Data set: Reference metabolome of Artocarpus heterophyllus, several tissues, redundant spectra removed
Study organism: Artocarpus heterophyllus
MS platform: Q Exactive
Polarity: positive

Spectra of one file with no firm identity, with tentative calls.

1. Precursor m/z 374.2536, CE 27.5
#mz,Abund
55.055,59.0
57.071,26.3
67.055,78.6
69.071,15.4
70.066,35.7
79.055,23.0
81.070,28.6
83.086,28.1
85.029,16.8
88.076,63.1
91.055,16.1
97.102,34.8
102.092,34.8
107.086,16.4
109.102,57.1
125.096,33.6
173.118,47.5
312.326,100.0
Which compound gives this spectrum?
Ion formula probably C19H36NO6+. Estimated probability 0.63.
Peak assignments: m/z 55.055 C4H7+; m/z 57.071 C4H9+; m/z 67.055 C5H7+; m/z 69.071 C5H9+; m/z 79.055 C6H7+; m/z 81.070 C6H9+; m/z 83.086 C6H11+; m/z 85.029 C4H5O2+; m/z 91.055 C7H7+; m/z 97.102 C7H13+; m/z 107.086 C8H11+; m/z 109.102 C8H13+; m/z 125.096 C8H13O+; m/z 173.118 C9H17O3+

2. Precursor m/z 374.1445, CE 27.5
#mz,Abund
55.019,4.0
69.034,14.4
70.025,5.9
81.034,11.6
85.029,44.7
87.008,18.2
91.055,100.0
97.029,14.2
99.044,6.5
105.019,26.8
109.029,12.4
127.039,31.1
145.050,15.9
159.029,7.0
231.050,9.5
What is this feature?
[M+NH4]+ of C16H20O9; a weak lead is O=C(O)CC(=O)OCC1OC(OCc2ccccc2)C(O)C(O)C1O or something close to it. Likely class: Organooxygen compounds. Estimated probability 0.56.
Peak assignments: m/z 55.019 C3H3O+; m/z 69.034 C4H5O+; m/z 81.034 C5H5O+; m/z 85.029 C4H5O2+; m/z 87.008 C3H3O3+; m/z 91.055 C7H7+; m/z 97.029 C5H5O2+; m/z 99.044 C5H7O2+; m/z 105.019 C3H5O4+; m/z 109.029 C6H5O2+; m/z 127.039 C6H7O3+; m/z 145.050 C6H9O4+; m/z 159.029 C6H7O5+; m/z 231.050 C9H11O7+ (C7H13NO2 lost)
Chance of each structure for C16H20O9 [M+NH4]+: O=C(O)CC(=O)OCC1OC(OCc2ccccc2)C(O)C(O)C1O (56%); none of these (44%)

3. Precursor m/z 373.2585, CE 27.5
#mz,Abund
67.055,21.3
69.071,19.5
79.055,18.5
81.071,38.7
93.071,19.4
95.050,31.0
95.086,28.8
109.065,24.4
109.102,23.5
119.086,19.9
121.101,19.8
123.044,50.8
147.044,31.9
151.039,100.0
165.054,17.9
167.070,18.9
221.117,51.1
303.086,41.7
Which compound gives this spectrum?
Ion formula probably C20H37O6+. Estimated probability 0.61.
Peak assignments: m/z 67.055 C5H7+; m/z 69.071 C5H9+; m/z 79.055 C6H7+; m/z 81.071 C6H9+; m/z 93.071 C7H9+; m/z 95.050 C6H7O+; m/z 95.086 C7H11+; m/z 109.065 C7H9O+; m/z 109.102 C8H13+; m/z 119.086 C9H11+; m/z 121.101 C9H13+; m/z 123.044 C7H7O2+; m/z 147.044 C9H7O2+; m/z 151.039 C8H7O3+; m/z 165.054 C9H9O3+; m/z 167.070 C9H11O3+

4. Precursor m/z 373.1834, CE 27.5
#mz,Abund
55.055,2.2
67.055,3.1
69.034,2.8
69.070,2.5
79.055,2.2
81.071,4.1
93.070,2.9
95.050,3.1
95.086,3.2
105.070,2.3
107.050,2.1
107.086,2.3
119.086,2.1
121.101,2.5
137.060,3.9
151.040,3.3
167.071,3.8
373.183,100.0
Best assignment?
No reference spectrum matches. No confident formula. Low-mass fragments fit 167.071 C9H11O3+, 137.060 C8H9O2+, 121.101 C9H13+, 119.086 C9H11+, 107.086 C8H11+, 107.050 C7H7O+, 105.070 C8H9+, 95.086 C7H11+, 95.050 C6H7O+, 93.070 C7H9+, 79.055 C6H7+, 69.070 C5H9+.

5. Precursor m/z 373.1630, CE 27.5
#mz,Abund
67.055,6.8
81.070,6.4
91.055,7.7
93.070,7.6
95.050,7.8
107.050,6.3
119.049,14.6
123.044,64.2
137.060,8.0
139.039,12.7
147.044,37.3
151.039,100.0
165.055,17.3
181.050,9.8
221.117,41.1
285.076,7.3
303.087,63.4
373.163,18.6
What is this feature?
Likely formula C21H24O6 ([M+H]+, ion C21H25O6+). Estimated probability 0.82.
Peak assignments: m/z 67.055 C5H7+; m/z 81.070 C6H9+; m/z 91.055 C7H7+; m/z 93.070 C7H9+; m/z 95.050 C6H7O+; m/z 107.050 C7H7O+; m/z 119.049 C8H7O+; m/z 123.044 C7H7O2+; m/z 137.060 C8H9O2+; m/z 139.039 C7H7O3+; m/z 147.044 C9H7O2+; m/z 151.039 C8H7O3+; m/z 165.055 C9H9O3+; m/z 181.050 C9H9O4+ (C12H16O2 lost); m/z 221.117 C13H17O3+ (C8H8O3 lost); m/z 285.076 C16H13O5+ (C5H12O lost); m/z 303.087 C16H15O6+ (C5H10 lost); m/z 373.163 C21H25O6+ precursor

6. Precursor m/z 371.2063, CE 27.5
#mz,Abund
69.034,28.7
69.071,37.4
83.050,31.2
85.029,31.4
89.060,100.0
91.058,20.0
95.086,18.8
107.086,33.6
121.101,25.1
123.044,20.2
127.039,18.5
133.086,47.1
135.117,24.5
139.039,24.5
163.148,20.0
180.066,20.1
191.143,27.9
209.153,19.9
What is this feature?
Likely formula C19H30O7 ([M+H]+, ion C19H31O7+). Estimated probability 0.84.
Peak assignments: m/z 69.034 C4H5O+; m/z 69.071 C5H9+; m/z 83.050 C5H7O+; m/z 85.029 C4H5O2+; m/z 89.060 C4H9O2+; m/z 95.086 C7H11+; m/z 107.086 C8H11+; m/z 121.101 C9H13+; m/z 123.044 C7H7O2+; m/z 127.039 C6H7O3+; m/z 133.086 C6H13O3+; m/z 135.117 C10H15+; m/z 139.039 C7H7O3+; m/z 163.148 C12H19+; m/z 191.143 C13H19O+ (C6H12O6 lost); m/z 209.153 C13H21O2+ (C6H10O5 lost)

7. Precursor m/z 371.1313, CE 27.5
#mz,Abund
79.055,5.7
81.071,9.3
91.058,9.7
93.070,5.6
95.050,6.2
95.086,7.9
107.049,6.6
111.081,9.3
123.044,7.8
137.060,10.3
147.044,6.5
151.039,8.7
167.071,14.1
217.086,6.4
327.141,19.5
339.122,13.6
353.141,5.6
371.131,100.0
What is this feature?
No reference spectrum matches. No confident formula. Neutral losses: CO2 to 327.141. Low-mass fragments fit 167.071 C9H11O3+, 123.044 C7H7O2+, 111.081 C7H11O+, 107.049 C7H7O+, 95.086 C7H11+, 95.050 C6H7O+, 93.070 C7H9+, 81.071 C6H9+.

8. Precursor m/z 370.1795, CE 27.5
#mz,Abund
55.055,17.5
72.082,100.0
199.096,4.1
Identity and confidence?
Ion formula probably C17H28N3O4S+. Estimated probability 0.59.
Peak assignments: m/z 55.055 C4H7+; m/z 72.082 C4H10N+; m/z 199.096 C10H15O4+ (C7H13N3S lost)

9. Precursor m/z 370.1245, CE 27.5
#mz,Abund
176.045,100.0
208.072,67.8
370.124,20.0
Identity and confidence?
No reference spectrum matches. Tentative formulas, best first: C15H20N3O8+ 0.79. If right, neutral C15H19N3O8, [M+H]+. If C15H20N3O8+: peaks explained: 208.072 C9H10N3O3+, 176.045 C8H6N3O2+. Neutral losses: C6H10O5 to 208.072.

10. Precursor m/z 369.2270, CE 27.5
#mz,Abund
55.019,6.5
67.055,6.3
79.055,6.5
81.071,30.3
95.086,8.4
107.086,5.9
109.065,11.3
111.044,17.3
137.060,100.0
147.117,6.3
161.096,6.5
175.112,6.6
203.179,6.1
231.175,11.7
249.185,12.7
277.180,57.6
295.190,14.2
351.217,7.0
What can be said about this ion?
Likely formula C20H32O6 ([M+H]+, ion C20H33O6+). Estimated probability 0.82.
Peak assignments: m/z 55.019 C3H3O+; m/z 67.055 C5H7+; m/z 79.055 C6H7+; m/z 81.071 C6H9+; m/z 95.086 C7H11+; m/z 107.086 C8H11+; m/z 109.065 C7H9O+; m/z 111.044 C6H7O2+; m/z 137.060 C8H9O2+; m/z 147.117 C11H15+; m/z 161.096 C11H13O+; m/z 175.112 C12H15O+ (C8H18O5 lost); m/z 203.179 C15H23+ (C5H10O6 lost); m/z 231.175 C16H23O+ (C4H10O5 lost); m/z 249.185 C16H25O2+ (C4H8O4 lost); m/z 277.180 C17H25O3+ (C3H8O3 lost); m/z 295.190 C17H27O4+ (C3H6O2 lost); m/z 351.217 C20H31O5+ (H2O lost)

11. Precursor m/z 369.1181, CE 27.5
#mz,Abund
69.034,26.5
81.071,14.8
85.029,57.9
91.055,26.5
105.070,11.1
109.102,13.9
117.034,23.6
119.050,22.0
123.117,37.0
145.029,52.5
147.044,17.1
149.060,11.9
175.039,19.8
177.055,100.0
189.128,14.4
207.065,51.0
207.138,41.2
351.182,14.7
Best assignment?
[M+H]+ of C17H20O9, probably 3-O-Feruloylquinic acid, COc1cc(C=CC(=O)OC2CC(O)(C(=O)O)CC(O)C2O)ccc1O. Estimated probability 0.78.
Peak assignments: m/z 69.034 C4H5O+; m/z 81.071 C6H9+; m/z 85.029 C4H5O2+; m/z 91.055 C7H7+ benzyl/tropylium; m/z 105.070 C8H9+; m/z 109.102 C8H13+; m/z 117.034 C8H5O+; m/z 119.050 C8H7O+; m/z 123.117 C9H15+; m/z 145.029 C9H5O2+; m/z 147.044 C9H7O2+ coumaroyl acylium; m/z 149.060 C9H9O2+ (*C=Cc1ccc(O)c(OC)c1); m/z 175.039 C10H7O3+ (C7H14O6 lost); m/z 177.055 C10H9O3+ feruloyl acylium; m/z 189.128 C13H17O+ (C4H4O8 lost); m/z 207.065 C11H11O4+ (C6H10O5 lost); m/z 207.138 C13H19O2+ (C4H2O7 lost)
Chance of each structure for C17H20O9 [M+H]+: 3-O-Feruloylquinic acid, COc1cc(C=CC(=O)OC2CC(O)(C(=O)O)CC(O)C2O)ccc1O (78%); 4-Feruloylquinic acid, COc1cc(C=CC(=O)OC2C(O)CC(O)(C(=O)O)CC2O)ccc1O (3%); none of these (19%)

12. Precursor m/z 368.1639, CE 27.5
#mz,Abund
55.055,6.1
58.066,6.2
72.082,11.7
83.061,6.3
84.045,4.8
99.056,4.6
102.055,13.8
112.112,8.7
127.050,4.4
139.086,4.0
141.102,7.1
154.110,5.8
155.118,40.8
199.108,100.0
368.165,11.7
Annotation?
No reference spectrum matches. Tentative formulas, best first: C17H26N3O4S+ 0.58. If right, neutral C17H25N3O4S, [M+H]+. If C17H26N3O4S+: main product ions: 199.108 C9H15N2O3+, 155.118 C8H15N2O+, 141.102 C7H13N2O+, 139.086 C7H11N2O+, 127.050 C5H7N2O2+, 112.112 C7H14N+, 102.055 C4H8NO2+, 99.056 C4H7N2O+, 84.045 C4H6NO+, 83.061 C4H7N2+, 72.082 C4H10N+, 58.066 C3H8N+, 55.055 C4H7+.

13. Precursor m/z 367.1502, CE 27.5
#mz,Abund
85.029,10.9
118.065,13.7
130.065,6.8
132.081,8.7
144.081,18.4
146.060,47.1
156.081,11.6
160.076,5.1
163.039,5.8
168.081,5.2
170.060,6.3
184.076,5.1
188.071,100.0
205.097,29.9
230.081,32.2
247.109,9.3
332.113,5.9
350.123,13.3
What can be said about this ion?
[M+H]+ of C17H22N2O7; best candidate, uncertain: Tryptophan 2-C-mannoside, NC(Cc1c(C2OC(CO)C(O)C(O)C2O)[nH]c2ccccc12)C(=O)O. Estimated probability 0.50.
Peak assignments: m/z 85.029 C4H5O2+; m/z 118.065 C8H8N+; m/z 130.065 C9H8N+; m/z 132.081 C9H10N+; m/z 144.081 C10H10N+; m/z 146.060 C9H8NO+; m/z 156.081 C11H10N+; m/z 160.076 C10H10NO+; m/z 163.039 C9H7O3+; m/z 168.081 C12H10N+ (C5H13NO7 lost); m/z 170.060 C11H8NO+ (C6H15NO6 lost); m/z 184.076 C12H10NO+ (C5H13NO6 lost); m/z 188.071 C11H10NO2+ (C6H13NO5 lost); m/z 205.097 C11H13N2O2+ (C6H10O5 lost); m/z 230.081 C13H12NO3+ (C4H11NO4 lost); m/z 247.109 C13H15N2O3+ (C4H8O4 lost); m/z 332.113 C17H18NO6+ (H2O + NH3 lost)
Chance of each structure for C17H22N2O7 [M+H]+: Tryptophan 2-C-mannoside, NC(Cc1c(C2OC(CO)C(O)C(O)C2O)[nH]c2ccccc12)C(=O)O (50%); 1-beta-D-Glucopyranosyl-L-tryptophan, NC(Cc1cn(C2OC(CO)C(O)C(O)C2O)c2ccccc12)C(=O)O (17%); none of these (33%)

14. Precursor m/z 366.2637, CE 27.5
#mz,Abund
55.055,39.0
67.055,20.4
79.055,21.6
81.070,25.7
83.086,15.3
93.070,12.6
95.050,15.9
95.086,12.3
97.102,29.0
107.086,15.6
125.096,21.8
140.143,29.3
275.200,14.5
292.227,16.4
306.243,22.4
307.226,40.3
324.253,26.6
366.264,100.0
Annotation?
Composition C21H36NO4+; not identified further. Estimated probability 0.99.
Peak assignments: m/z 55.055 C4H7+; m/z 67.055 C5H7+; m/z 79.055 C6H7+; m/z 81.070 C6H9+; m/z 83.086 C6H11+; m/z 93.070 C7H9+; m/z 95.050 C6H7O+; m/z 95.086 C7H11+; m/z 97.102 C7H13+; m/z 107.086 C8H11+; m/z 125.096 C8H13O+; m/z 140.143 C9H18N+; m/z 275.200 C18H27O2+ (C3H9NO2 lost); m/z 292.227 C18H30NO2+ (C3H6O2 lost); m/z 306.243 C19H32NO2+ (C2H4O2 lost); m/z 324.253 C19H34NO3+ (C2H2O lost); m/z 366.264 C21H36NO4+ precursor

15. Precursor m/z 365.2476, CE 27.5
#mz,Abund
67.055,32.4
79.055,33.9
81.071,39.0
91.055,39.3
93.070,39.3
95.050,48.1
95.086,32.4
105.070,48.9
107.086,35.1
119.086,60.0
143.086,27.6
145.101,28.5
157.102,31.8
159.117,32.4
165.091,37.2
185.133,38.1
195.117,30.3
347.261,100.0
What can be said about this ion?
Composition C25H33O2+; not identified further. Estimated probability 1.00.
Peak assignments: m/z 67.055 C5H7+; m/z 79.055 C6H7+; m/z 81.071 C6H9+; m/z 91.055 C7H7+; m/z 93.070 C7H9+; m/z 95.050 C6H7O+; m/z 95.086 C7H11+; m/z 105.070 C8H9+; m/z 107.086 C8H11+; m/z 119.086 C9H11+; m/z 143.086 C11H11+; m/z 145.101 C11H13+; m/z 157.102 C12H13+; m/z 159.117 C12H15+; m/z 165.091 C10H13O2+; m/z 185.133 C14H17+ (C11H16O2 lost); m/z 195.117 C15H15+ (C10H18O2 lost)
